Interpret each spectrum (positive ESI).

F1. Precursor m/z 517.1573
181.0860 : 58 C10H13O3+
182.0893 : 5
232.0972 : 10 C13H14NO3+
254.0423 : 11
302.0296 : 15 C15H12NO2S2+
317.0529 : 100
318.0557 : 17
319.0494 : 6 C13H11N4O4S+
502.0988 : 6
517.1560 : 67 precursor
Assignment: Tentative composition C24H29N4O5S2+. Confidence 0.77. Elutes at 7.1 min.

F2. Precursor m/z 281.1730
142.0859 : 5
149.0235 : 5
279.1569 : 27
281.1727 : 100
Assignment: Ion C14H26NaO4+, likely [M+Na]+ of C14H26O4; structure open. Elutes at 7.2 min.

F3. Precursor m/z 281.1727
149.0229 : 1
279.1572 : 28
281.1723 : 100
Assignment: Tentative composition C14H26NaO4+. Elutes at 7.3 min.

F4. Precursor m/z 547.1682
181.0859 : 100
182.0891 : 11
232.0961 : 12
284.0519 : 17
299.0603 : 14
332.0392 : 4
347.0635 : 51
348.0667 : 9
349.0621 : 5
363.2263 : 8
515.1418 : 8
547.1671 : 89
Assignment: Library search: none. Formula candidates: C27H28N2NaO9+ (94% of fragment height). Elutes at 7.3 min.

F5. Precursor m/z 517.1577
163.1477 : 22 C12H19+
181.0862 : 76 C10H13O3+
181.1589 : 23 C12H21O+
182.0900 : 6
223.1689 : 7 C14H23O2+
232.0975 : 11
241.1801 : 39
242.1841 : 7
254.0420 : 10
259.1906 : 23
302.0305 : 14 C15H12NO2S2+
317.0530 : 100
318.0549 : 19
319.0497 : 6 C13H11N4O4S+
485.1319 : 6 C23H25N4O4S2+
517.1562 : 95 precursor
Assignment: Tentative composition C24H29N4O5S2+. This scan alone may not settle the call. Confidence 0.75. Elutes at 7.3 min.

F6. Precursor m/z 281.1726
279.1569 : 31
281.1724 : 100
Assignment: Tentative composition C14H26NaO4+. Elutes at 7.3 min.

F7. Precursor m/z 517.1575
163.1484 : 16 C12H19+
181.0858 : 74 C10H13O3+
181.1585 : 15 C12H21O+
182.0898 : 8
223.1705 : 6
232.0968 : 11 C13H14NO3+
241.1799 : 31
242.1838 : 6
254.0415 : 12 C10H12N3OS2+
259.1903 : 18
302.0292 : 14 C15H12NO2S2+
317.0524 : 100 C14H13N4OS2+
318.0552 : 16
319.0498 : 7
485.1308 : 4 C23H25N4O4S2+
517.1566 : 96 precursor
Assignment: Tentative composition C24H29N4O5S2+. This scan alone may not settle the call. Confidence 0.75. Elutes at 7.3 min.

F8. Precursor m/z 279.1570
81.0692 : 1 C6H9+
93.0692 : 1 C7H9+
95.0844 : 1 C7H11+
109.1012 : 1 C8H13+
149.0242 : 2
279.1566 : 100 precursor
Assignment: Tentative composition C14H24NaO4+. Confidence 0.81. Elutes at 7.4 min.

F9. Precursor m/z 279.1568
81.0700 : 1 C6H9+
95.0853 : 1 C7H11+
149.0232 : 2
235.1654 : 1 C13H24NaO2+
279.1570 : 100 precursor
Assignment: Tentative composition C14H24NaO4+. Confidence 0.88. Elutes at 7.4 min.

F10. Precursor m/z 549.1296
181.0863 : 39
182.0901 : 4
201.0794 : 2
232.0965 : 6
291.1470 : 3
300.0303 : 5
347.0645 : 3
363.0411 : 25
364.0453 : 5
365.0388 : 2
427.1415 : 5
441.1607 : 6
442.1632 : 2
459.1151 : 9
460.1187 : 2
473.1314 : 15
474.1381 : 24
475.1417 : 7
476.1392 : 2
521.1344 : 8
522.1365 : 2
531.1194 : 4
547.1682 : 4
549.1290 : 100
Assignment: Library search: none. No confident formula. Neutral losses: H2O to 531.1194, CO to 521.1344. Elutes at 7.4 min.

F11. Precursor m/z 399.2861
79.0534 : 3 C6H7+
81.0690 : 8 C6H9+
90.0543 : 29 C3H8NO2+
91.0550 : 4
95.0848 : 11 C7H11+
109.1005 : 7 C8H13+
121.1011 : 6 C9H13+
135.1170 : 5 C10H15+
263.2488 : 3 C17H31N2+
264.2332 : 11
282.2435 : 8 C17H32NO2+
353.2807 : 23 C20H37N2O3+
399.2855 : 100 precursor
Assignment: Ion C21H39N2O5+, likely [M+H]+ of C21H38N2O5; structure open. Class: Carboxylic acids and derivatives. Confidence 0.77. Elutes at 7.4 min.

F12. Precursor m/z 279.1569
81.0692 : 1 C6H9+
93.0693 : 1 C7H9+
95.0855 : 1 C7H11+
149.0239 : 1
279.1568 : 100 precursor
Assignment: Tentative composition C14H24NaO4+. This scan alone may not settle the call. Confidence 0.86. Elutes at 7.4 min.

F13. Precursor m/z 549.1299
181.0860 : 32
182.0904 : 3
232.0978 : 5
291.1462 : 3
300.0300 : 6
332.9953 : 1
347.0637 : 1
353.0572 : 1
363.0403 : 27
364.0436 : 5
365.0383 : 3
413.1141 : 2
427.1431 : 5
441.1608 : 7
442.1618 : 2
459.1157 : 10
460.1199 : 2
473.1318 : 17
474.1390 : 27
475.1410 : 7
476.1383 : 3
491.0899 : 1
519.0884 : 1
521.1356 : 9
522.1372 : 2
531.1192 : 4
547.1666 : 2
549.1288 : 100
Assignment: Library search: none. No confident formula. Neutral losses: H2O to 531.1192, CO to 521.1356. Elutes at 7.4 min.

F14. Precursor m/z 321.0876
247.0872 : 100 C16H11N2O+
248.0904 : 22
257.0701 : 6 C17H9N2O+
275.0818 : 5 C17H11N2O2+
303.0761 : 24 C18H11N2O3+
321.0876 : 55 precursor
Assignment: Ion C18H13N2O4+, likely [M+H]+ of C18H12N2O4; structure open. Confidence 0.73. Elutes at 7.5 min.

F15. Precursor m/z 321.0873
247.0874 : 100 C16H11N2O+
248.0909 : 13
275.0813 : 5 C17H11N2O2+
303.0778 : 26
304.0792 : 6
321.0871 : 60 precursor
Assignment: Ion C18H13N2O4+, likely [M+H]+ of C18H12N2O4; structure open. Confidence 0.73. Elutes at 7.5 min.

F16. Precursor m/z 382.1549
134.0464 : 5 C5H4N5+
176.0157 : 6 C9H6NOS+
182.0498 : 100 C6H8N5S+
183.0508 : 8
194.0503 : 23 C9H10N2OS+•
204.0106 : 12 C10H6NO2S+
250.1120 : 42 C11H16N5S+ from *n1cnc2c(NCC=C(C)C)nc(SC)nc21
251.1151 : 7
335.1061 : 4
382.1550 : 55 precursor
Assignment: [M+H]+ of C16H23N5O4S, probably CSc1nc(NCC=C(C)C)c2ncn(C3OC(CO)C(O)C3O)c2n1. Class: Purine nucleosides. Confidence 0.76. Elutes at 7.5 min.
Possible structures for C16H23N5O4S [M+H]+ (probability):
- CSc1nc(NCC=C(C)C)c2ncn(C3OC(CO)C(O)C3O)c2n1 (76%)
- not listed (24%)

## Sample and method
Source: Burkholderia cenocepacia
Acquired on: impact II
Sample metadata: medium: synthetic CF sputum medium (SCFM2); strain: J2315; method: positive mode, impact II; genotype: wild type
Project: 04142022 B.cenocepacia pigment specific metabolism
